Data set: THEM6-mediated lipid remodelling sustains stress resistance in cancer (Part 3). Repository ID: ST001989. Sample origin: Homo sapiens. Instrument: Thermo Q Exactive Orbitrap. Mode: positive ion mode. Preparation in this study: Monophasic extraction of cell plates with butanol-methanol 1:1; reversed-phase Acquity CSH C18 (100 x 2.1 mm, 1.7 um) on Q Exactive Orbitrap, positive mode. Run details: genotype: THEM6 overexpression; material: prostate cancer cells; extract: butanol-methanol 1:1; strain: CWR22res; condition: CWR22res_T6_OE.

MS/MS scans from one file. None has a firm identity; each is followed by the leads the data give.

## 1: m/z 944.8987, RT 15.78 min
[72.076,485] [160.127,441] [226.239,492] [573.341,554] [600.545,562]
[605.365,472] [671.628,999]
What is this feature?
Ion formula probably C61H118NO5+. Much of the strong signal is not assigned to this ion.

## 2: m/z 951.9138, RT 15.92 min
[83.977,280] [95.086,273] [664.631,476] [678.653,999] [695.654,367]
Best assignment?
Ion formula probably C60H120NO6+.

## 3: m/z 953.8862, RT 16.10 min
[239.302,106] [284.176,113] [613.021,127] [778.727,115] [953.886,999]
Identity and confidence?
Ion formula probably C61H118NaO5+. This ion alone may not settle the call.
